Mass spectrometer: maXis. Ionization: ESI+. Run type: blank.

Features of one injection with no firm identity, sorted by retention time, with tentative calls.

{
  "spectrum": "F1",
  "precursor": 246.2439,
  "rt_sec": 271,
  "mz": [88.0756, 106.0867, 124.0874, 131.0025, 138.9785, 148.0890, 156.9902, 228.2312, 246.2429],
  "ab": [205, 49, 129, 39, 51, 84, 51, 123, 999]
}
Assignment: Ion formula probably C14H32NO2+. This scan alone may not settle the call. Confidence 0.76.
Candidates, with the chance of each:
2-[decyl(2-hydroxyethyl)amino]ethanol, CCCCCCCCCCN(CCO)CCO as [M+H]+, p=32%
Myristic acid, CCCCCCCCCCCCCC(=O)O as [M+NH4]+, p=5%
other, p=63%
Peak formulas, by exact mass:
88.0756: C4H10NO+
106.0867: C4H12NO2+
228.2312: C14H30NO+ (loss of H2O)
246.2429: C14H32NO2+ (precursor)

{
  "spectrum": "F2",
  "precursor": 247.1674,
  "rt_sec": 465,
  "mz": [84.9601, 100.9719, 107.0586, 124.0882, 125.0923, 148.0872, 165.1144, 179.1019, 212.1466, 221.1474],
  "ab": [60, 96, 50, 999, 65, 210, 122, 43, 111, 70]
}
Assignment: Ion formula probably C12H19N6+. Confidence 0.74.
Peak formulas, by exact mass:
107.0586: C6H7N2+
124.0882: C6H10N3+
148.0872: C8H10N3+ (loss of C4H9N3)
165.1144: C8H13N4+ (loss of C4H6N2)
179.1019: C7H11N6+ (loss of C5H8)
221.1474: C10H17N6+ (loss of C2H2)

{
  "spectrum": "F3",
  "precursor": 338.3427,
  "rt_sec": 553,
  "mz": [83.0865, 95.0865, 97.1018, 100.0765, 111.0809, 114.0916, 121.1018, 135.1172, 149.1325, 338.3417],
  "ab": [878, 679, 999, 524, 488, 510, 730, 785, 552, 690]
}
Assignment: A weak lead: FA 22:1 amide, C22H43NO, [M+H]+. Confidence 0.50.
Peak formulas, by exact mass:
83.0865: C6H11+
95.0865: C7H11+
97.1018: C7H13+
100.0765: C5H10NO+
111.0809: C7H11O+
114.0916: C6H12NO+
121.1018: C9H13+
135.1172: C10H15+
149.1325: C11H17+
338.3417: C22H44NO+ (precursor)

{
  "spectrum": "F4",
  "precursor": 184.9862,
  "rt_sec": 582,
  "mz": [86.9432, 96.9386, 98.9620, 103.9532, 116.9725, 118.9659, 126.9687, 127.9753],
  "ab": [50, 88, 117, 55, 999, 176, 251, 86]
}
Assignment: Reads as inorganic or metal-containing ion. Confidence 0.80.

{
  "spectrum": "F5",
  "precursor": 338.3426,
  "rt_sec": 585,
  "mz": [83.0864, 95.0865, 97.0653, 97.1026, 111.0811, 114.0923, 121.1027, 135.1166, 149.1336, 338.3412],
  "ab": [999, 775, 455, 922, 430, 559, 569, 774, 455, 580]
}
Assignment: C22H44NO+; most likely C22H43NO as [M+H]+. No structure assigned. Confidence 0.95.
Peak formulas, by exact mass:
83.0864: C6H11+
95.0865: C7H11+
97.0653: C6H9O+
97.1026: C7H13+
111.0811: C7H11O+
114.0923: C6H12NO+
135.1166: C10H15+
149.1336: C11H17+
338.3412: C22H44NO+ (precursor)

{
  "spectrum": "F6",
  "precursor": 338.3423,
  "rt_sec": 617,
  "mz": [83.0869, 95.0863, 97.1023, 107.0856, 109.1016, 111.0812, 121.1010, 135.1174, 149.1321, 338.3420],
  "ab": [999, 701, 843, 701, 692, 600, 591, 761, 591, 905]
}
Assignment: C22H44NO+; most likely C22H43NO as [M+H]+. No structure assigned. Confidence 0.96.
Peak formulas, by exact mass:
83.0869: C6H11+
95.0863: C7H11+
97.1023: C7H13+
107.0856: C8H11+
109.1016: C8H13+
111.0812: C7H11O+
121.1010: C9H13+
135.1174: C10H15+
149.1321: C11H17+
338.3420: C22H44NO+ (precursor)

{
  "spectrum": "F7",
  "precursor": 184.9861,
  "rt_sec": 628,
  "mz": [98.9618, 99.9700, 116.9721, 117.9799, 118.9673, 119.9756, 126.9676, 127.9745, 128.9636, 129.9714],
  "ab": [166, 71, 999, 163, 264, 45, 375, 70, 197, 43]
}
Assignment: Reads as inorganic or metal-containing ion. Confidence 0.80.

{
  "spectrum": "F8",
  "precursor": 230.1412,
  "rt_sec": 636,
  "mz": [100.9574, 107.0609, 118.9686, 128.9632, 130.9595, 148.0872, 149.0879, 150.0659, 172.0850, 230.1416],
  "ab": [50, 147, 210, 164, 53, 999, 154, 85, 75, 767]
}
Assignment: Ion formula probably C12H16N5+. Confidence 0.59.
Peak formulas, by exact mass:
107.0609: C6H7N2+
148.0872: C8H10N3+ (loss of C4H6N2)
172.0850: C10H10N3+ (loss of C2H6N2)
230.1416: C12H16N5+ (precursor)
